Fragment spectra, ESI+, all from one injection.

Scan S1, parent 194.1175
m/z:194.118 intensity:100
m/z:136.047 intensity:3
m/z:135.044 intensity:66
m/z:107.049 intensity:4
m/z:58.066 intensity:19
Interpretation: [M]+ of C11H16NO2; best candidate, uncertain: (4-carboxyphenyl)methyl-trimethylazanium, C[N+](C)(C)Cc1ccc(C(=O)O)cc1. Retention 178 s.
Fragment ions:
194.118: precursor
135.044: C8H7O2+ (loss of C3H9N)
107.049: C7H7O+ (loss of C4H9NO)
58.066: C3H8N+ (loss of C8H8O2)
Structure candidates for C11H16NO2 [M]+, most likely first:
58% (4-carboxyphenyl)methyl-trimethylazanium, C[N+](C)(C)Cc1ccc(C(=O)O)cc1
6% (3-carboxyphenyl)methyl-trimethylazanium, C[N+](C)(C)Cc1cccc(C(=O)O)c1
36% not listed

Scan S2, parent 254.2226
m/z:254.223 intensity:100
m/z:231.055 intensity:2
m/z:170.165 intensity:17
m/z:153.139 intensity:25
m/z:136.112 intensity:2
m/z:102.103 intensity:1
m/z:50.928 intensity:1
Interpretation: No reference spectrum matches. Ranked ion formulas (unconfirmed): C14H28N3O+ 0.75. The first would be C14H27N3O as [M+H]+. Under C14H28N3O+: fragments: 170.165 C9H20N3+, 153.139 C9H17N2+, 136.112 C9H14N+, 102.103 C4H12N3+. Retention 179 s.

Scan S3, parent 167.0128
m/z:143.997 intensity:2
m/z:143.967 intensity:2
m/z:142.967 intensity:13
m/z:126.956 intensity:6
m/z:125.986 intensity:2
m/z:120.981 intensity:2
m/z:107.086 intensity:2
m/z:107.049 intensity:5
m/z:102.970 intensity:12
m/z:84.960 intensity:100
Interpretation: Likely inorganic or metal-containing ion. Retention 180 s.

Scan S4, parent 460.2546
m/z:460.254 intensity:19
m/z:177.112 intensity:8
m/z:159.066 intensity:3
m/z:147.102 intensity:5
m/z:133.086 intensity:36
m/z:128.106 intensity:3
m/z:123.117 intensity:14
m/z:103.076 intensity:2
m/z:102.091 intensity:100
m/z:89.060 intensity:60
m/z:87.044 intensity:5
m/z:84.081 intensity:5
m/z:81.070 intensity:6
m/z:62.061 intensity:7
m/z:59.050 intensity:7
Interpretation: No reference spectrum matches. Ranked ion formulas (unconfirmed): C22H38NO9+ 0.49. Fragments with one fitting formula: 133.086 C6H13O3+, 123.117 C9H15+, 102.091 C5H12NO+, 89.060 C4H9O2+, 87.044 C4H7O2+, 81.070 C6H9+, 62.061 C2H8NO+, 59.050 C3H7O+. Commonly read as 133.086 (polyethylene glycol unit), 89.060 (polyethylene glycol unit), though other structures fit. Retention 182 s.

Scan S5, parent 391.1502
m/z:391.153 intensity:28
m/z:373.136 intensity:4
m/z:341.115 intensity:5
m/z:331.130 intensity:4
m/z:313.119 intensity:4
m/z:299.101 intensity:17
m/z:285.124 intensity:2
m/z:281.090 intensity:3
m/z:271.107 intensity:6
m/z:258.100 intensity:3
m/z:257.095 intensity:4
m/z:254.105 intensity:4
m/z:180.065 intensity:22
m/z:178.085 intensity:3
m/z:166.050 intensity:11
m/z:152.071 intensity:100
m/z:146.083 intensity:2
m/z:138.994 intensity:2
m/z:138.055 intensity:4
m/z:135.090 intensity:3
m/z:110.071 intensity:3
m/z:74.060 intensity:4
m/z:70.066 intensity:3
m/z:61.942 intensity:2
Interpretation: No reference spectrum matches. No confident formula. Fragments with one fitting formula: 152.071 C8H10NO2+. Retention 182 s.

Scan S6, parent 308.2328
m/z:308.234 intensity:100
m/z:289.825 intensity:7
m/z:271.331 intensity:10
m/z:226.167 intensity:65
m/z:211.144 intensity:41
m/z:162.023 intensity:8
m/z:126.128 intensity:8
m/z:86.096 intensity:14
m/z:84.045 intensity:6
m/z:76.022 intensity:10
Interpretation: Ion formula probably C17H30N3O2+. Another ion of the same compound would help confirm this. Retention 183 s.
Fragment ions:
308.234: precursor
211.144: C11H19N2O2+ (loss of C6H11N)
126.128: C8H16N+ (loss of C9H14N2O2)
86.096: C5H12N+
84.045: C4H6NO+

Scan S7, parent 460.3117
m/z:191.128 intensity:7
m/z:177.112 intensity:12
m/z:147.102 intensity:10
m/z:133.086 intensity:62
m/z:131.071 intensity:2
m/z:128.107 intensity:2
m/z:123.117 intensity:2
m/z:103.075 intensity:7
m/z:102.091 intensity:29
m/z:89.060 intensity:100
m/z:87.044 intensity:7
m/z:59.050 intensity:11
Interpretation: Ion formula probably C20H46NO10+. Likely class: Organooxygen compounds. Retention 183 s.
Fragment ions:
191.128: C9H19O4+
177.112: C8H17O4+
147.102: C7H15O3+
133.086: C6H13O3+
103.075: C5H11O2+
89.060: C4H9O2+
87.044: C4H7O2+
59.050: C3H7O+

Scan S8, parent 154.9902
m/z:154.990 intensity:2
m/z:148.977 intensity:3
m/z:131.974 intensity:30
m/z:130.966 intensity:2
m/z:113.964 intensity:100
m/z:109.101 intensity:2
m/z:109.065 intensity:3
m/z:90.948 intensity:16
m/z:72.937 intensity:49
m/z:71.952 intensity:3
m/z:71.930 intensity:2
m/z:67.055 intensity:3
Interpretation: Likely inorganic or metal-containing ion. Retention 184 s.

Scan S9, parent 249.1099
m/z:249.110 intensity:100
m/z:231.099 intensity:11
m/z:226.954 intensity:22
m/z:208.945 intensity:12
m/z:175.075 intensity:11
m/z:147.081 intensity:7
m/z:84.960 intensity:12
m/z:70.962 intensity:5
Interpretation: Ion formula probably C12H18NaO4+. This scan alone may not settle the call. Retention 184 s.

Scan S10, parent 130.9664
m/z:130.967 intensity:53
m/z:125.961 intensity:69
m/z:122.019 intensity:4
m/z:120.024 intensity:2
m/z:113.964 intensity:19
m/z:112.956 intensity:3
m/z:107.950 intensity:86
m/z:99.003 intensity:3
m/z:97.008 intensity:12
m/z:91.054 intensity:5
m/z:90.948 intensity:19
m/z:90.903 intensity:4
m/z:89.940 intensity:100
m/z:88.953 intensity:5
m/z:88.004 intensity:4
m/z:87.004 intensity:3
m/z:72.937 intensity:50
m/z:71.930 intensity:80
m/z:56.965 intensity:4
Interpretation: Likely iron adduct ion: FeC2H5NO2+. Retention 186 s.

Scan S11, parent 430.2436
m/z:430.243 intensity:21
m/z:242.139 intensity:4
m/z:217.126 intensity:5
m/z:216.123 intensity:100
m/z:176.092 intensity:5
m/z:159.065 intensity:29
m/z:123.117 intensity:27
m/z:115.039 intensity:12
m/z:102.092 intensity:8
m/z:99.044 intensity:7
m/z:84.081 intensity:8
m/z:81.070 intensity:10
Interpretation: Likely COC(=O)CCC(=O)OCCN1C(C)(C)CC(OC(=O)CCC(=O)OC)CC1(C)C (C21H35NO8, [M+H]+). Likely class: Carboxylic acids and derivatives. Retention 186 s.
Fragment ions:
430.243: precursor
216.123: C10H18NO4+
176.092: C7H14NO4+
159.065: C7H11O4+
123.117: C9H15+
115.039: C5H7O3+
102.092: C5H12NO+
99.044: C5H7O2+
84.081: C5H10N+ tetrahydropyridinium (piperidine type)
81.070: C6H9+
Structure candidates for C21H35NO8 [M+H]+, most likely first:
78% COC(=O)CCC(=O)OCCN1C(C)(C)CC(OC(=O)CCC(=O)OC)CC1(C)C
22% not listed

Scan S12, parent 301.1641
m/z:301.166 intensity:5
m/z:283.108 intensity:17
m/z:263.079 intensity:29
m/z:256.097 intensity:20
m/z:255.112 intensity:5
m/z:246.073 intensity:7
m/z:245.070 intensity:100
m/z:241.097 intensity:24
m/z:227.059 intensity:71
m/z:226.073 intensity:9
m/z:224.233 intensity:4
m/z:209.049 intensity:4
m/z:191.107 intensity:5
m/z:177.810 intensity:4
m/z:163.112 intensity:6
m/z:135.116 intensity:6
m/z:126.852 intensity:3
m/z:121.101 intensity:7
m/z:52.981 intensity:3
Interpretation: The ion is C15H25O6+. This scan alone may not settle the call. Some main peaks are unassigned, so the spectrum may be mixed. Retention 186 s.

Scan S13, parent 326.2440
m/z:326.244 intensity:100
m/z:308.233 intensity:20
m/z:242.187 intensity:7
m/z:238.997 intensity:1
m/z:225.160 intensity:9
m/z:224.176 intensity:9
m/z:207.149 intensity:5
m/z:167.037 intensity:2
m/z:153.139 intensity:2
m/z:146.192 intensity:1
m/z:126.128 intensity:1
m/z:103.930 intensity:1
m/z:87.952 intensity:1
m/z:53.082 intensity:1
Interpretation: Ion C17H32N3O3+, likely [M+H]+ of C17H31N3O3; structure open. Retention 188 s.
Fragment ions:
326.244: precursor
308.233: C17H30N3O2+ (loss of H2O)
242.187: C12H24N3O2+ (loss of C5H8O)
225.160: C12H21N2O2+ (loss of C5H11NO)
224.176: C12H22N3O+ (loss of C5H10O2)
207.149: C12H19N2O+ (loss of C5H13NO2)
153.139: C9H17N2+ (loss of C8H15NO3)
126.128: C8H16N+

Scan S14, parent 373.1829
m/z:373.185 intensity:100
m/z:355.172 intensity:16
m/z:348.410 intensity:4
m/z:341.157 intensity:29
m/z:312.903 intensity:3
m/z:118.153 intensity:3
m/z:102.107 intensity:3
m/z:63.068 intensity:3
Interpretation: Ion formula probably C16H30NaO8+. Retention 189 s.
Fragment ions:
373.185: precursor
355.172: C16H28NaO7+ (loss of H2O)
341.157: C15H26NaO7+ (loss of CH4O)
Structure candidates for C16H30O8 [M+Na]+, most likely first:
11% Galactose grease, COC(=O)CCCCCCCCOC1OC(CO)C(O)C(O)C1O
89% not listed

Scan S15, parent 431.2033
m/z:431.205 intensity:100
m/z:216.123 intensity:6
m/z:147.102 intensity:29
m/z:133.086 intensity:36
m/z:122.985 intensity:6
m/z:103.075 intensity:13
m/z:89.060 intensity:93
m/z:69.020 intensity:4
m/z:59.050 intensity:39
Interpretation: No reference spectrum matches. No confident formula. Fragments with one fitting formula: 147.102 C7H15O3+, 133.086 C6H13O3+, 103.075 C5H11O2+, 89.060 C4H9O2+, 59.050 C3H7O+. Commonly read as 133.086 (polyethylene glycol unit), 89.060 (polyethylene glycol unit), though other structures fit. Retention 189 s.

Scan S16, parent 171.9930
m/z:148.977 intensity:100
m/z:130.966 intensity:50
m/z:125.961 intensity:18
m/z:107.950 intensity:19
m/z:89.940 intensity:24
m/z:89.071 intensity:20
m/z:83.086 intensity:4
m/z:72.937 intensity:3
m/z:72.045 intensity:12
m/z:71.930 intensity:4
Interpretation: Likely inorganic or metal-containing ion. Retention 190 s.

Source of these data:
Source: Mus musculus
Instrument: Q Exactive
Preparation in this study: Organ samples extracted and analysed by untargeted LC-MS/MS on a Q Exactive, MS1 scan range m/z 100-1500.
Material: trachea
Sex: female
Title: ABX 3D Mouse Plates 22-28
